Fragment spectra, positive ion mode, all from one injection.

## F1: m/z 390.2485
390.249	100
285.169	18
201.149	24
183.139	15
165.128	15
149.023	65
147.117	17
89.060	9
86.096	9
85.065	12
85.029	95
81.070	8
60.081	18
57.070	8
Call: A weak lead: CAR 12:1;O3, C19H35NO7, [M+H]+. (p = 0.59). RT = 3.3 min.
Assigned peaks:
  390.249 C19H36NO7+ precursor
  285.169 C15H25O5+
  201.149 C11H21O3+
  183.139 C11H19O2+
  165.128 C11H17O+
  149.023 C8H5O3+
  147.117 C11H15+
  89.060 C4H9O2+
  86.096 C5H12N+
  85.065 C5H9O+
  85.029 C4H5O2+
  81.070 C6H9+
  60.081 C3H10N+
  57.070 C4H9+

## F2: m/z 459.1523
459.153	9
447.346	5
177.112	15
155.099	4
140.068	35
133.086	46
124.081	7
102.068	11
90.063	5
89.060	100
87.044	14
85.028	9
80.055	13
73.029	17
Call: Ion formula probably C24H24N2NaO6+. Another ion of the same compound would help confirm this. (p = 0.80). RT = 3.5 min.
Assigned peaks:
  459.153 C24H24N2NaO6+ precursor
  140.068 C5H11NNaO2+
  87.044 C4H7O2+
  85.028 C4H5O2+
  73.029 C3H5O2+

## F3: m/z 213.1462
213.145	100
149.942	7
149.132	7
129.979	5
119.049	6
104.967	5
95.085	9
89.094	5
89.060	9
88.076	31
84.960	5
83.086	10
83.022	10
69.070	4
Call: Low-mass fragments fit 89.060 C4H9O2+. Formula: undetermined. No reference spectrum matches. RT = 4.0 min

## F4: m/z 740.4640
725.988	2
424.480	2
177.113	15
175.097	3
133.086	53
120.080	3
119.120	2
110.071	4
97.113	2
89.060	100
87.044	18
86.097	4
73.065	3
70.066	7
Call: Likely HO-PEG16-OH, OCCOCCOCCOCCOCCOCCOCCOCCOCCOCCOCCOCCOCCOCCOCCOCCO (C32H66O17, [M+NH4]+). Class: Organooxygen compounds. (p = 0.82). RT = 3.3 min.
Assigned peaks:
  177.113 C8H17O4+ (piece *CCOCCOCCOCCO)
  133.086 C6H13O3+ (piece *CCOCCOCCO)
  89.060 C4H9O2+ (piece *CCOCCO)
  87.044 C4H7O2+
Chance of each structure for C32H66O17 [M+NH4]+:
  HO-PEG16-OH, OCCOCCOCCOCCOCCOCCOCCOCCOCCOCCOCCOCCOCCOCCOCCOCCO 82%
  other 18%

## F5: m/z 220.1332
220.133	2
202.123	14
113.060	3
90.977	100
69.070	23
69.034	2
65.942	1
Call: Ion C13H18NO2+, likely [M+H]+ of C13H17NO2; structure open. Some main peaks are unassigned, so the spectrum may be mixed. RT = 3.7 min

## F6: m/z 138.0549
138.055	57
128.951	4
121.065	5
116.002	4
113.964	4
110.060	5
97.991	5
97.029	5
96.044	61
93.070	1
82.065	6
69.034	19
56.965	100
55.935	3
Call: Ion formula probably C7H8NO2+. Possibly formed in the source. RT = 4.0 min

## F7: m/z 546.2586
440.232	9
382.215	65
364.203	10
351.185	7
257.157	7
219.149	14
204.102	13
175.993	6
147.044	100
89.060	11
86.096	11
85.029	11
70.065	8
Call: Ion formula probably C31H36N3O6+. (p = 0.74). RT = 4.1 min.
Assigned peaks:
  440.232 C28H30N3O2+
  382.215 C24H30O4+•
  364.203 C22H26N3O2+
  351.185 C25H23N2+
  219.149 C13H19N2O+
  204.102 C12H14NO2+
  175.993 C3H2N3O6+
  147.044 C9H7O2+
  86.096 C5H12N+
  85.029 C4H5O2+
  70.065 C4H8N+

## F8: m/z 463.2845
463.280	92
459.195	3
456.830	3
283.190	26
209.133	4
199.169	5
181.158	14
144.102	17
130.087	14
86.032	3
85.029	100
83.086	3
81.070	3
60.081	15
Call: Low-mass fragments fit 144.102 C7H14NO2+, 130.087 C6H12NO2+, 85.029 C4H5O2+, 60.081 C3H10N+. Formula: undetermined. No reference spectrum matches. RT = 4.0 min

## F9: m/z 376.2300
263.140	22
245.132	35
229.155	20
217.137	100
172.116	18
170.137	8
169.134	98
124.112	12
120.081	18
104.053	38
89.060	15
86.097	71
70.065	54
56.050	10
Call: Low-mass fragments fit 169.134 C9H17N2O+, 124.112 C8H14N+, 120.081 C8H10N+, 89.060 C4H9O2+, 86.097 C5H12N+, 70.065 C4H8N+, 56.050 C3H6N+. Formula: undetermined. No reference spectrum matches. RT = 3.1 min

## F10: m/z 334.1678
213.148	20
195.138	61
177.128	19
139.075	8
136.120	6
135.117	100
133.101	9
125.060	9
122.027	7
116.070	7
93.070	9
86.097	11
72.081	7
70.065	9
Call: Candidate ion formulas, none certain: C15H28NO5S+ (93% of fragment height); C17H25N3O2P+ (76% of fragment height). The first would be C15H27NO5S as [M+H]+. Under C15H28NO5S+: main product ions: 213.148 C12H21O3+, 195.138 C12H19O2+, 177.128 C12H17O+, 139.075 C8H11O2+, 135.117 C10H15+, 133.101 C10H13+, 125.060 C7H9O2+, 122.027 C3H8NO2S+, 116.070 C5H10NO2+, 93.070 C7H9+, 86.097 C5H12N+, 72.081 C4H10N+, 70.065 C4H8N+. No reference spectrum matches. RT = 3.3 min

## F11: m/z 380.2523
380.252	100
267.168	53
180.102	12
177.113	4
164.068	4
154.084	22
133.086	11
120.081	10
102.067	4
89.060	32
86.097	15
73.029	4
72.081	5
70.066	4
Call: Ion C18H35N3NaO4+, likely [M+Na]+ of C18H35N3O4; structure open. This scan alone may not settle the call. (p = 0.86). RT = 3.2 min.
Assigned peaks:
  380.252 C18H35N3NaO4+ precursor
  267.168 C12H24N2NaO3+
  180.102 C10H14NO2+
  164.068 C7H11NNaO2+
  154.084 C6H13NNaO2+
  120.081 C8H10N+
  86.097 C5H12N+
  73.029 C3H5O2+
  72.081 C4H10N+
  70.066 C4H8N+

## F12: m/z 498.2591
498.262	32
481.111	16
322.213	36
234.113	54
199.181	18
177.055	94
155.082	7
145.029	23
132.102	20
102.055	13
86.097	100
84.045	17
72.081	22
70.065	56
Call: Tentatively COc1cc(C=CC(=O)NCCCCN(CCCN)C(=O)C=Cc2ccc(O)c(OC)c2)ccc1O or a related isomer (C27H35N3O6, [M+H]+). (p = 0.51). RT = 3.2 min.
Assigned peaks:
  498.262 C27H36N3O6+ precursor
  322.213 C17H28N3O3+
  234.113 C13H16NO3+
  199.181 C11H23N2O+
  177.055 C10H9O3+
  155.082 C7H11N2O2+
  145.029 C9H5O2+
  132.102 C6H14NO2+
  102.055 C4H8NO2+
  86.097 C5H12N+
  84.045 C4H6NO+
  72.081 C4H10N+
  70.065 C4H8N+
Chance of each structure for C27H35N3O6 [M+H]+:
  Di-feruloyl-spermidine, COc1cc(C=CC(=O)NCCCCNCCCNC(=O)C=Cc2ccc(O)c(OC)c2)ccc1O 12%
  COc1cc(C=CC(=O)NCCCN(CCCCN)C(=O)C=Cc2ccc(O)c(OC)c2)ccc1O 5%
  COc1cc(C=CC(=O)NCCCCN(CCCN)C(=O)C=Cc2ccc(O)c(OC)c2)ccc1O 4%
  other 79%

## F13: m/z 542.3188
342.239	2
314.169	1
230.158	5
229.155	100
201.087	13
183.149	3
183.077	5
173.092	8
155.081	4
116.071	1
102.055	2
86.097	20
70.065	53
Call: Ion formula probably C25H44N5O8+. (p = 0.90). RT = 3.1 min.
Assigned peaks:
  229.155 C11H21N2O3+
  201.087 C8H13N2O4+
  183.077 C8H11N2O3+
  173.092 C7H13N2O3+
  155.081 C7H11N2O2+
  86.097 C5H12N+
  70.065 C4H8N+

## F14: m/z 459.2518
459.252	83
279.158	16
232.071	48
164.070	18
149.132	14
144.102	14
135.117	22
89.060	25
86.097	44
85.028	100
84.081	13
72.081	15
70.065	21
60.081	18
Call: Low-mass fragments fit 149.132 C11H17+, 144.102 C7H14NO2+, 135.117 C10H15+, 89.060 C4H9O2+, 86.097 C5H12N+, 85.028 C4H5O2+, 84.081 C5H10N+, 72.081 C4H10N+, 70.065 C4H8N+, 60.081 C3H10N+. Formula: undetermined. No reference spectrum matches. RT = 3.4 min

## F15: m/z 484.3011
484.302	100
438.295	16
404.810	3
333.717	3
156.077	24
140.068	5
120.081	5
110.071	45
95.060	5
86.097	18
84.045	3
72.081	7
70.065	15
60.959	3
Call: Low-mass fragments fit 156.077 C6H10N3O2+, 120.081 C8H10N+, 110.071 C5H8N3+, 95.060 C5H7N2+, 86.097 C5H12N+, 84.045 C4H6NO+, 72.081 C4H10N+, 70.065 C4H8N+. Formula: undetermined. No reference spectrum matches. RT = 3.4 min

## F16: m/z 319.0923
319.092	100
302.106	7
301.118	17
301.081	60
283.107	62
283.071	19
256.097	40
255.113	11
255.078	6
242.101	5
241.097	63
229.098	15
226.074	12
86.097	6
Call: Ion C15H15N2O6+, likely [M+H]+ of C15H14N2O6; structure open. (p = 0.80). RT = 3.1 min.
Assigned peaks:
  319.092 C15H15N2O6+ precursor
  301.081 C15H13N2O5+ loss of H2O
  283.071 C15H11N2O4+ loss of 2 H2O
  241.097 C14H13N2O2+ loss of CH2O4
  229.098 C13H13N2O2+ loss of C2H2O4
  226.074 C13H10N2O2+•
Chance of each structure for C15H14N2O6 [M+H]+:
  CC(=O)c1c(O)oc(=O)c(C(C)=Nc2ccc(O)c(N)c2)c1O 21%
  CC1=C(C(=O)O)C(c2cccc([N+](=O)[O-])c2)C(C(=O)O)=C(C)N1 14%
  other 65%

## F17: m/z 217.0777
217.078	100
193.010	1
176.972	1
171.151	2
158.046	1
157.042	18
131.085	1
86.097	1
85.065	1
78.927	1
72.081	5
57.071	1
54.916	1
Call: Low-mass fragments fit 86.097 C5H12N+. Formula: undetermined. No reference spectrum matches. RT = 3.6 min

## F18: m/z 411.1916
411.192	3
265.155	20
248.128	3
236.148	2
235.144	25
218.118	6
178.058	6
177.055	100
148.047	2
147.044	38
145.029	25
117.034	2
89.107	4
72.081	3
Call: Likely COc1cc(C=CC(=O)NCCCCNC(=O)C=Cc2ccc(O)cc2)ccc1O (C23H26N2O5, [M+H]+). Class: Cinnamic acids and derivatives. (p = 0.72). RT = 3.8 min.
Assigned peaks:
  411.192 C23H27N2O5+ precursor
  265.155 C14H21N2O3+
  235.144 C13H19N2O2+ (piece *NCCCCNC(=O)C=Cc1ccc(O)cc1)
  218.118 C13H16NO2+ (piece *CCCCNC(=O)C=Cc1ccc(O)cc1)
  177.055 C10H9O3+ feruloyl acylium
  147.044 C9H7O2+ coumaroyl acylium
  145.029 C9H5O2+
  89.107 C4H13N2+
Chance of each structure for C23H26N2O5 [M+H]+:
  COc1cc(C=CC(=O)NCCCCNC(=O)C=Cc2ccc(O)cc2)ccc1O 72%
  Coumaroyl feruloylputrescine, COc1cc(C=CC(=O)N(CCCCN)C(=O)C=Cc2ccc(O)cc2)ccc1O 4%
  other 24%

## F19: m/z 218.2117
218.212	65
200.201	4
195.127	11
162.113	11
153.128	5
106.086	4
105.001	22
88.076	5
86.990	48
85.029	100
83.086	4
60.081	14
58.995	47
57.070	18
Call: Ion C12H28NO2+, likely [M+NH4]+ of C12H24O2; structure open. RT = 3.3 min

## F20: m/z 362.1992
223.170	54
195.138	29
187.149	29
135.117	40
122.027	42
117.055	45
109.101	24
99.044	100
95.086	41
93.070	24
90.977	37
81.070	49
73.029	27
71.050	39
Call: Ion C17H32NO5S+, likely [M+H]+ of C17H31NO5S; structure open. (p = 0.74). RT = 3.6 min.
Assigned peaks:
  223.170 C14H23O2+
  195.138 C12H19O2+
  187.149 C14H19+
  135.117 C10H15+
  122.027 C3H8NO2S+
  117.055 C5H9O3+
  109.101 C8H13+
  99.044 C5H7O2+
  95.086 C7H11+
  93.070 C7H9+
  81.070 C6H9+
  73.029 C3H5O2+
  71.050 C4H7O+

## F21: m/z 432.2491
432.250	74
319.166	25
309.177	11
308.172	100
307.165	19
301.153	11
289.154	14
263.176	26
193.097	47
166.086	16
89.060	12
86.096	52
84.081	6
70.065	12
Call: Ion formula probably C23H34N3O5+. Another ion of the same compound would help confirm this. (p = 0.72). RT = 3.5 min.
Assigned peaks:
  432.250 C23H34N3O5+ precursor
  319.166 C17H23N2O4+
  308.172 C16H24N2O4+•
  307.165 C16H23N2O4+
  289.154 C16H21N2O3+
  263.176 C15H23N2O2+
  193.097 C10H13N2O2+
  166.086 C9H12NO2+
  86.096 C5H12N+
  84.081 C5H10N+
  70.065 C4H8N+

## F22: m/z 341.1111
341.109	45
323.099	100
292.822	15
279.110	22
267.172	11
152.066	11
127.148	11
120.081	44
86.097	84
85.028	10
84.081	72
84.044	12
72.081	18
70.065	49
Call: Ion formula probably C16H18N2NaO5+. Another ion of the same compound would help confirm this. (p = 0.73). RT = 3.1 min.
Assigned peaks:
  341.109 C16H18N2NaO5+ precursor
  323.099 C16H16N2NaO4+ loss of H2O
  279.110 C15H16N2NaO2+ loss of CH2O3
  120.081 C8H10N+
  86.097 C5H12N+
  85.028 C4H5O2+
  84.081 C5H10N+
  84.044 C4H6NO+
  72.081 C4H10N+
  70.065 C4H8N+

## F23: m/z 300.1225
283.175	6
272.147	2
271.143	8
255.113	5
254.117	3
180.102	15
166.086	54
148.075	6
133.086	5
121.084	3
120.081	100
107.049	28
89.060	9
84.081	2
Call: Ion C17H18NO4+, likely [M+H]+ of C17H17NO4; structure open. Class: Carboxylic acids and derivatives. (p = 0.95). RT = 3.5 min.
Assigned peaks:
  180.102 C10H14NO2+
  166.086 C9H12NO2+
  148.075 C9H10NO+
  120.081 C8H10N+
  107.049 C7H7O+
Chance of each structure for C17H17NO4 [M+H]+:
  2-[[2-(4-hydroxyphenyl)acetyl]amino]-3-phenylpropanoic acid, O=C(Cc1ccc(O)cc1)NC(Cc1ccccc1)C(=O)O (in silico) 10%
  other 90%

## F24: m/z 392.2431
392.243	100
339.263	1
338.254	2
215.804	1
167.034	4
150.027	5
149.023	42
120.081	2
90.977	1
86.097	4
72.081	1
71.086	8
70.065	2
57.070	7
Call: Candidate ion formulas, none certain: C22H34NO5+ (67% of fragment height). Under C22H34NO5+: peaks explained: 167.034 C8H7O4+, 149.023 C8H5O3+, 86.097 C5H12N+, 71.086 C5H11+, 57.070 C4H9+. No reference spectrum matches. RT = 3.5 min

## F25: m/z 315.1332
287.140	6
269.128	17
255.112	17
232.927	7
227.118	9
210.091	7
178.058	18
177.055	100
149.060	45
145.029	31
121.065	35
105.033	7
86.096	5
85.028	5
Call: Ion C17H19N2O4+, likely [M+H]+ of C17H18N2O4; structure open. (p = 0.81). RT = 3.7 min.
Assigned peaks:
  287.140 C16H19N2O3+ loss of CO
  269.128 C16H17N2O2+ loss of CH2O2
  255.112 C15H15N2O2+ loss of C2H4O2
  227.118 C14H15N2O+ loss of C3H4O3
  210.091 C14H12NO+
  177.055 C10H9O3+
  149.060 C9H9O2+
  145.029 C9H5O2+
  121.065 C8H9O+
  105.033 C7H5O+
  86.096 C5H12N+
  85.028 C4H5O2+

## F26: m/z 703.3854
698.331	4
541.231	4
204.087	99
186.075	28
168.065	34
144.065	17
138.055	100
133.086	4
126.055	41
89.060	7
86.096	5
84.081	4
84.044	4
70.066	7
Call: Tentatively CC(=O)NC1C(OC2CCC3(C)C(C2)CC(O)C2C3CCC3(C)C(C(C)CCC(=O)NCCS(=O)(=O)O)CCC23)OC(CO)C(O)C1O or a related isomer (C34H58N2O11S, [M+H]+). Class: Steroids and steroid derivatives. (p = 0.52). RT = 3.8 min.
Assigned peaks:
  204.087 C8H14NO5+
  186.075 C8H12NO4+
  168.065 C8H10NO3+
  144.065 C6H10NO3+
  138.055 C7H8NO2+
  133.086 C6H13O3+
  126.055 C6H8NO2+
  89.060 C4H9O2+
  86.096 C5H12N+
  84.081 C5H10N+
  70.066 C4H8N+
Chance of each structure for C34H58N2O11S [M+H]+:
  CC(=O)NC1C(OC2CCC3(C)C(C2)CC(O)C2C3CCC3(C)C(C(C)CCC(=O)NCCS(=O)(=O)O)CCC23)OC(CO)C(O)C1O 36%
  CC(=O)NC1C(OC2CCC3(C)C(CCC4C3CC(O)C3(C)C(C(C)CCC(=O)NCCS(=O)(=O)O)CCC43)C2)OC(CO)C(O)C1O 10%
  CC(=O)NC1C(OC2CC3CC(O)CCC3(C)C3CCC4(C)C(C(C)CCC(=O)NCCS(=O)(=O)O)CCC4C23)OC(CO)C(O)C1O (in silico) 5%
  other 49%

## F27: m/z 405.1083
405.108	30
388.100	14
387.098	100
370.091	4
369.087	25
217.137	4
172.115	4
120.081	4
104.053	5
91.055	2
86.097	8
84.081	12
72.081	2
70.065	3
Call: Ion C22H17N2O6+, likely [M+H]+ of C22H16N2O6; structure open. (p = 0.88). RT = 3.2 min.
Assigned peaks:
  405.108 C22H17N2O6+ precursor
  387.098 C22H15N2O5+ loss of H2O
  369.087 C22H13N2O4+ loss of 2 H2O
  120.081 C8H10N+

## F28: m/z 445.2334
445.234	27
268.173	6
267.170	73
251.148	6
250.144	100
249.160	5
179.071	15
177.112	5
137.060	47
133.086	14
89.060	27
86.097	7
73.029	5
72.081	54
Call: Tentatively JBIR-94, COc1cc(CCC(=O)NCCCCNC(=O)CCc2ccc(O)c(OC)c2)ccc1O or a related isomer (C24H32N2O6, [M+H]+). (p = 0.52). RT = 3.4 min.
Assigned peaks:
  445.234 C24H33N2O6+ precursor
  267.170 C14H23N2O3+
  250.144 C14H20NO3+
  249.160 C14H21N2O2+
  179.071 C10H11O3+
  137.060 C8H9O2+
  86.097 C5H12N+
  73.029 C3H5O2+
  72.081 C4H10N+
Chance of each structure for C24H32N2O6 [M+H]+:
  JBIR-94, COc1cc(CCC(=O)NCCCCNC(=O)CCc2ccc(O)c(OC)c2)ccc1O 41%
  COc1ccc(CCC(=O)NCCCCNC(=O)CCc2ccc(OC)c(O)c2)cc1O (in silico) 3%
  other 56%

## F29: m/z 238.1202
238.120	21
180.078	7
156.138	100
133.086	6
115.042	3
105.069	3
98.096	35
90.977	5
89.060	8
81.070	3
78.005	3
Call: Candidate ion formulas, none certain: C9H21NO4P+ (83% of fragment height). Under C9H21NO4P+: assigned ions: 180.078 C6H15NO3P+, 156.138 C9H18NO+, 98.096 C6H12N+. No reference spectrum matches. RT = 3.3 min

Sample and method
Source: Homo sapiens
Acquired on: Q Exactive
Preparation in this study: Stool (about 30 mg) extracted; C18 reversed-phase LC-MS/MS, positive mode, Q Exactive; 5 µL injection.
Sample: clinical group: inflammatory bowel disease; material: feces; method: C18 reversed-phase, positive mode, Q Exactive
Dataset: SEED - Hyperbaric
Tags: stool
